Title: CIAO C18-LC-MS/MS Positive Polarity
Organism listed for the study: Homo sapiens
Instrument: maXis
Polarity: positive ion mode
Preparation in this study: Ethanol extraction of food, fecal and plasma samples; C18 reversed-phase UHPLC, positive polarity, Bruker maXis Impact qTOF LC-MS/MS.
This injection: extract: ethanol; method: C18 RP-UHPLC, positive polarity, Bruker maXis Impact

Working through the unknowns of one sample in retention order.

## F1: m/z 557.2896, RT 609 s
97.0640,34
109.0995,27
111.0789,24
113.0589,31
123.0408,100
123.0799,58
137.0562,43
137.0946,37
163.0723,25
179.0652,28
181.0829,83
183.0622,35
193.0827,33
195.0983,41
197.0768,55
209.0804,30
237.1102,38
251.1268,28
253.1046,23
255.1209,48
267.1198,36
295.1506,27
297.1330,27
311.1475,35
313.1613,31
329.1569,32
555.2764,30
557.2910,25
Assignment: Fragments with one fitting formula: 113.0589 C6H9O2+, 97.0640 C6H9O+. No confident formula. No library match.

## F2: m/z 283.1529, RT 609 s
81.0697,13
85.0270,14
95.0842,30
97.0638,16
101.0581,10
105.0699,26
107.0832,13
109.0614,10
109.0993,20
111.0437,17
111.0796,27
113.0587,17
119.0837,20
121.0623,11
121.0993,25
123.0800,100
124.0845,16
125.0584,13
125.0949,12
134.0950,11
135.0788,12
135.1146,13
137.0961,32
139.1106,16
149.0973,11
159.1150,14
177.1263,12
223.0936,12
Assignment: [M+H]+ of C15H22O5, probably artemisinin, CC1CCC2C(C)C(=O)OC3OC4(C)CCC1C32OO4.
Candidates for C15H22O5 [M+H]+, with the chance of each: artemisinin, CC1CCC2C(C)C(=O)OC3OC4(C)CCC1C32OO4: 0.71; CC1CCC2CC(=O)OC3(C)OC4(C)CCC1C23OO4: 0.05; CC1CCC23OOC(C)(O2)C2OC3(C1)C(C)C(=O)C2C: 0.04; CC1COC2OC3(C)CCC4C(C)C(=O)CC1C24OO3: 0.03; other: 0.17
Fragment ions: 177.1263 = C12H17O+; 159.1150 = C12H15+; 139.1106 = C9H15O+; 137.0961 = C9H13O+; 135.0788 = C9H11O+; 125.0949 = C8H13O+; 125.0584 = C7H9O2+; 119.0837 = C9H11+; 113.0587 = C6H9O2+; 111.0796 = C7H11O+; 111.0437 = C6H7O2+; 105.0699 = C8H9+; 101.0581 = C5H9O2+; 97.0638 = C6H9O+; 95.0842 = C7H11+; 85.0270 = C4H5O2+; 81.0697 = C6H9+

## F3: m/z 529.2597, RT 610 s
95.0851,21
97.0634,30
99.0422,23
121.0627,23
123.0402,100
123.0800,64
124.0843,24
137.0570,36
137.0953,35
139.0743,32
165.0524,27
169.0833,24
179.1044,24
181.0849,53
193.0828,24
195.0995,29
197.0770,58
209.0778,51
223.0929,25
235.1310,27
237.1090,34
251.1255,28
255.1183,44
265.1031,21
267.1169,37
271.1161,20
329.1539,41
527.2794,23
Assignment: Fragments with one fitting formula: 137.0953 C9H13O+, 95.0851 C7H11+. No confident formula. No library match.

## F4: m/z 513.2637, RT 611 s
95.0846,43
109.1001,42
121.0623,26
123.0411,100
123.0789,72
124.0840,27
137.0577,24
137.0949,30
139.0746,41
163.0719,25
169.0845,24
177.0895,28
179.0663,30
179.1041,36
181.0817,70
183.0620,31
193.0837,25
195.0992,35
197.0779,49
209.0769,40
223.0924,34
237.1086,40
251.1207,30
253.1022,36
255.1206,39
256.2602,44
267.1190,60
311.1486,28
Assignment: Fragments with one fitting formula: 137.0949 C9H13O+, 109.1001 C8H13+, 95.0846 C7H11+. No confident formula. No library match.

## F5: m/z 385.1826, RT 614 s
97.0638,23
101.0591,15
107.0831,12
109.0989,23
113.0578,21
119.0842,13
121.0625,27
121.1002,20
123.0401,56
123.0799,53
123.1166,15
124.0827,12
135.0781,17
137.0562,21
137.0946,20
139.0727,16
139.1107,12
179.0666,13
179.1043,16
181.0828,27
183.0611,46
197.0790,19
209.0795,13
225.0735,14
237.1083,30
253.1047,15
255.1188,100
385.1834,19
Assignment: Fragments with one fitting formula: 139.1107 C9H15O+, 123.1166 C9H15+, 121.1002 C9H13+, 119.0842 C9H11+, 101.0591 C5H9O2+. No confident formula. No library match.

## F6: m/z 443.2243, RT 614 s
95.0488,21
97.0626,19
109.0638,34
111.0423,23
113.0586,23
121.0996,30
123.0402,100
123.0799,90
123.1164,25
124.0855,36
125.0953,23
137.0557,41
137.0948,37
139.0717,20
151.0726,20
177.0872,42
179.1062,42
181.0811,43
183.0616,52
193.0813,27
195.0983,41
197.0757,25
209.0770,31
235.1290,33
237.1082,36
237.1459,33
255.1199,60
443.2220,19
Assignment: Ion formula probably C20H36NaO9+.
Fragment ions: 443.2220 = C20H36NaO9+ precursor; 237.1459 = C14H21O3+; 235.1290 = C12H20NaO3+; 193.0813 = C9H14NaO3+; 179.1062 = C11H15O2+; 177.0872 = C9H14NaO2+; 151.0726 = C7H12NaO2+; 139.0717 = C6H12NaO2+; 137.0948 = C9H13O+; 125.0953 = C8H13O+; 123.1164 = C9H15+; 121.0996 = C9H13+; 113.0586 = C6H9O2+; 111.0423 = C6H7O2+; 109.0638 = C7H9O+; 97.0626 = C4H10NaO+; 95.0488 = C6H7O+

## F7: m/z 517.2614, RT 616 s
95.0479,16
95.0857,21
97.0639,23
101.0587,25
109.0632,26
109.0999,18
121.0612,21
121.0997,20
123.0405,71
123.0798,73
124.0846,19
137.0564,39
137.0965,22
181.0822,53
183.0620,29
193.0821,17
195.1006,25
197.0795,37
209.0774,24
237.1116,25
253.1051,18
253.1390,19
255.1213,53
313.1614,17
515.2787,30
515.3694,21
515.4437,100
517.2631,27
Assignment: Fragments with one fitting formula: 121.0997 C9H13+, 109.0999 C8H13+, 97.0639 C6H9O+. No confident formula. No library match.

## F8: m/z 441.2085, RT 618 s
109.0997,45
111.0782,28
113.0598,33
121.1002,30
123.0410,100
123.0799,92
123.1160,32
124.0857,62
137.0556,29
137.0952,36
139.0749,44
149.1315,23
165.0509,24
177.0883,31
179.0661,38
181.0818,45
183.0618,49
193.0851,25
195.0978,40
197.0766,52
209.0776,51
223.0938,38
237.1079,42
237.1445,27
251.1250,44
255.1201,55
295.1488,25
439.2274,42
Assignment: Ion formula probably C20H34NaO9+. A better scan would help confirm this.
Fragment ions: 295.1488 = C14H24NaO5+; 251.1250 = C14H19O4+; 237.1445 = C12H22NaO3+; 193.0851 = C11H13O3+; 179.0661 = C8H12NaO3+; 165.0509 = C7H10NaO3+; 149.1315 = C11H17+; 139.0749 = C8H11O2+; 137.0952 = C9H13O+; 123.1160 = C9H15+; 121.1002 = C9H13+; 113.0598 = C6H9O2+; 109.0997 = C8H13+

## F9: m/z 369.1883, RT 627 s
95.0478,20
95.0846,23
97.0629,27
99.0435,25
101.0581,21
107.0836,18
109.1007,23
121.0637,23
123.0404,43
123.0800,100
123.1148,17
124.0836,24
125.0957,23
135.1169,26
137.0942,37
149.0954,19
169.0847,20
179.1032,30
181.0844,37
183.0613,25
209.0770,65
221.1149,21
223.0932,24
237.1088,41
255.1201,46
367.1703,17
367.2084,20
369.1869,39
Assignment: Likely formula C17H30O7 ([M+Na]+, ion C17H30NaO7+). A better scan would help confirm this.
Fragment ions: 369.1869 = C17H30NaO7+ precursor; 223.0932 = C10H16NaO4+; 179.1032 = C9H16NaO2+; 169.0847 = C9H13O3+; 149.0954 = C10H13O+; 137.0942 = C9H13O+; 125.0957 = C8H13O+; 121.0637 = C8H9O+; 109.1007 = C8H13+; 101.0581 = C5H9O2+; 99.0435 = C5H7O2+; 95.0846 = C7H11+; 95.0478 = C6H7O+

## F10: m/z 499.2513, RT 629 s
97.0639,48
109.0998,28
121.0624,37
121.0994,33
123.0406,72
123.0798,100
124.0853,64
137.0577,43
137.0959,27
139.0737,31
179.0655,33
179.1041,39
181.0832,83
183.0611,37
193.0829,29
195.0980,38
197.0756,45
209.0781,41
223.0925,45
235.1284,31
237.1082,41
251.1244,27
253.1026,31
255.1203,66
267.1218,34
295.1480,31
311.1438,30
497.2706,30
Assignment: Ion formula probably C23H40NaO10+.
Fragment ions: 311.1438 = C14H24NaO6+; 267.1218 = C14H19O5+; 253.1026 = C11H18NaO5+; 251.1244 = C12H20NaO4+; 235.1284 = C12H20NaO3+; 223.0925 = C10H16NaO4+; 193.0829 = C9H14NaO3+; 139.0737 = C8H11O2+; 137.0959 = C9H13O+; 121.0994 = C9H13+; 121.0624 = C6H10NaO+; 109.0998 = C8H13+; 97.0639 = C6H9O+

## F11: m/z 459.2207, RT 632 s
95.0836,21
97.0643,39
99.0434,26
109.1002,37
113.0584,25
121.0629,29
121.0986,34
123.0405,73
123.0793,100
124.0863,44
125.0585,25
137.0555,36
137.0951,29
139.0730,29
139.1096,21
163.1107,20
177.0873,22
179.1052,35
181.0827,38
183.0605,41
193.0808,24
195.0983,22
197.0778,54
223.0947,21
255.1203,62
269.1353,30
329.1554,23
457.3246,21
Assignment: Fragments with one fitting formula: 163.1107 C11H15O+, 137.0951 C9H13O+, 109.1002 C8H13+, 99.0434 C5H7O2+, 97.0643 C6H9O+. No confident formula. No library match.

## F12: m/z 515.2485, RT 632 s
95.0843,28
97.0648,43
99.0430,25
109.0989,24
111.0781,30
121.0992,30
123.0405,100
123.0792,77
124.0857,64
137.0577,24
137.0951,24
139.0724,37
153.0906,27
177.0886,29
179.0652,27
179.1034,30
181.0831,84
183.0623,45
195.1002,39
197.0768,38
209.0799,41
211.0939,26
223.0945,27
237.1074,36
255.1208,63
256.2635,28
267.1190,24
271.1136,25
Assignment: Fragments with one fitting formula: 153.0906 C9H13O2+, 137.0951 C9H13O+, 124.0857 C6H10N3+, 97.0648 C6H9O+, 95.0843 C7H11+. No confident formula. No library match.

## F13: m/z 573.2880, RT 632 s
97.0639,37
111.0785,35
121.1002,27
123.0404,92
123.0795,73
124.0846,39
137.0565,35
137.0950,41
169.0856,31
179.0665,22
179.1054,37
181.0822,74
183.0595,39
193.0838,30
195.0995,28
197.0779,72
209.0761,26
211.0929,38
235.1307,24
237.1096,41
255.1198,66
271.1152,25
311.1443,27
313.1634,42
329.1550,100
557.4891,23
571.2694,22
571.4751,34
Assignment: Fragments with one fitting formula: 137.0950 C9H13O+, 121.1002 C9H13+, 97.0639 C6H9O+. No confident formula. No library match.

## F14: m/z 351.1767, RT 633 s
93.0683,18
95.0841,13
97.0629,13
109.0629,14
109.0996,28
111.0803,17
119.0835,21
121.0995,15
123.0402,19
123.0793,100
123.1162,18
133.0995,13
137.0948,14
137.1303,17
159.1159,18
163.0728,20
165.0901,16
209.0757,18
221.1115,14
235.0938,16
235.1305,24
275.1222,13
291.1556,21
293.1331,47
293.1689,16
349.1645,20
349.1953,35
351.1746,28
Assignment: Ion formula probably C17H28NaO6+. A better scan would help confirm this.
Fragment ions: 351.1746 = C17H28NaO6+ precursor; 293.1689 = C15H26NaO4+ (loss of C2H2O2); 293.1331 = C14H22NaO5+ (loss of C3H6O); 291.1556 = C15H24NaO4+ (loss of C2H4O2); 275.1222 = C14H20NaO4+ (loss of C3H8O2); 235.1305 = C14H19O3+; 165.0901 = C10H13O2+; 159.1159 = C12H15+; 137.0948 = C9H13O+; 133.0995 = C10H13+; 123.1162 = C9H15+; 121.0995 = C9H13+; 111.0803 = C7H11O+; 109.0996 = C8H13+; 95.0841 = C7H11+; 93.0683 = C7H9+

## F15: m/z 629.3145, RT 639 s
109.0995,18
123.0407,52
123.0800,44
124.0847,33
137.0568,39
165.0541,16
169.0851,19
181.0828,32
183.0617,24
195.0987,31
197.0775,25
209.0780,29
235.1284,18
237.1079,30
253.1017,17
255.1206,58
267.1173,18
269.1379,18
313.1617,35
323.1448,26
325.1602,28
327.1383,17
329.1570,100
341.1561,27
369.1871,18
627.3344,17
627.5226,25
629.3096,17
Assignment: Fragments with one fitting formula: 169.0851 C9H13O3+. Tentative formulas, best first: C29H50NaO13+ (score 0.14, explains 86%). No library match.

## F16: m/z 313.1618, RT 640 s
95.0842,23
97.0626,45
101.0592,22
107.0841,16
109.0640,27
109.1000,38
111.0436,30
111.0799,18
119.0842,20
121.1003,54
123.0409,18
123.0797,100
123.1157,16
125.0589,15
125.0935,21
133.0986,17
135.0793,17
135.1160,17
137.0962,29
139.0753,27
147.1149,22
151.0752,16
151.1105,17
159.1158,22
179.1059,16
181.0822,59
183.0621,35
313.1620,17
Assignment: Ion formula probably C14H26NaO6+. The call may need more than this one scan.
Fragment ions: 313.1620 = C14H26NaO6+ precursor; 179.1059 = C11H15O2+; 159.1158 = C12H15+; 151.1105 = C10H15O+; 151.0752 = C9H11O2+; 147.1149 = C11H15+; 139.0753 = C8H11O2+; 135.1160 = C10H15+; 135.0793 = C9H11O+; 125.0935 = C6H14NaO+; 125.0589 = C7H9O2+; 123.1157 = C9H15+; 121.1003 = C9H13+; 119.0842 = C9H11+; 111.0799 = C7H11O+; 111.0436 = C6H7O2+; 109.1000 = C8H13+; 109.0640 = C7H9O+; 107.0841 = C8H11+; 101.0592 = C5H9O2+; 97.0626 = C4H10NaO+; 95.0842 = C7H11+

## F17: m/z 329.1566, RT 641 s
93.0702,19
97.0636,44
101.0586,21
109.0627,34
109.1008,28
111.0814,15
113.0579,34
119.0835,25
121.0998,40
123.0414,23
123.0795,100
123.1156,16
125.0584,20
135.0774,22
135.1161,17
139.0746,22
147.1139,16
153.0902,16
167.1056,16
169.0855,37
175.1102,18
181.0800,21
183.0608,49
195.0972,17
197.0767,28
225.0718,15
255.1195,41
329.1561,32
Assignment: Fragments with one fitting formula: 135.1161 C10H15+, 123.1156 C9H15+, 121.0998 C9H13+, 109.1008 C8H13+. No confident formula. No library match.

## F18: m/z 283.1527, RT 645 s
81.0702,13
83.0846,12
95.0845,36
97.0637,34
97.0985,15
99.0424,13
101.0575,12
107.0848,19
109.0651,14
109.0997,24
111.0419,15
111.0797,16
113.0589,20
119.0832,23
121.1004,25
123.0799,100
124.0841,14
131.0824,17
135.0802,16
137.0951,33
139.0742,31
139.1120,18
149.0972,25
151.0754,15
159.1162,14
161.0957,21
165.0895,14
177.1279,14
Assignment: [M+H]+ of C15H22O5, probably artemisinin, CC1CCC2C(C)C(=O)OC3OC4(C)CCC1C32OO4.
Candidates for C15H22O5 [M+H]+, with the chance of each: artemisinin, CC1CCC2C(C)C(=O)OC3OC4(C)CCC1C32OO4: 0.71; CC1CCC2CC(=O)OC3(C)OC4(C)CCC1C23OO4: 0.05; CC1CCC23OOC(C)(O2)C2OC3(C1)C(C)C(=O)C2C: 0.04; CC1COC2OC3(C)CCC4C(C)C(=O)CC1C24OO3: 0.03; other: 0.17
Fragment ions: 165.0895 = C10H13O2+; 161.0957 = C11H13O+; 159.1162 = C12H15+; 139.0742 = C8H11O2+; 137.0951 = C9H13O+; 135.0802 = C9H11O+; 121.1004 = C9H13+; 113.0589 = C6H9O2+; 111.0797 = C7H11O+; 109.0997 = C8H13+; 107.0848 = C8H11+; 99.0424 = C5H7O2+; 97.0637 = C6H9O+; 95.0845 = C7H11+; 83.0846 = C6H11+; 81.0702 = C6H9+

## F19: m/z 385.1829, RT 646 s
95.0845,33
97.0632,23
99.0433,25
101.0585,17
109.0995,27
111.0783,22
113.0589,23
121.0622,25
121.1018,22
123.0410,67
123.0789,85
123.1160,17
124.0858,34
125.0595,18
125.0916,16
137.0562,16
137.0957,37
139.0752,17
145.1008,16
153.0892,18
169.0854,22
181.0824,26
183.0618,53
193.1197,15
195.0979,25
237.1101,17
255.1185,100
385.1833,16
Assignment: Fragments with one fitting formula: 169.0854 C9H13O3+, 145.1008 C11H13+, 137.0957 C9H13O+, 125.0595 C7H9O2+, 124.0858 C6H10N3+, 123.1160 C9H15+, 113.0589 C6H9O2+, 99.0433 C5H7O2+, 95.0845 C7H11+. Tentative formulas, best first: C15H25N6O6+ (score 0.13, explains 91%). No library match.
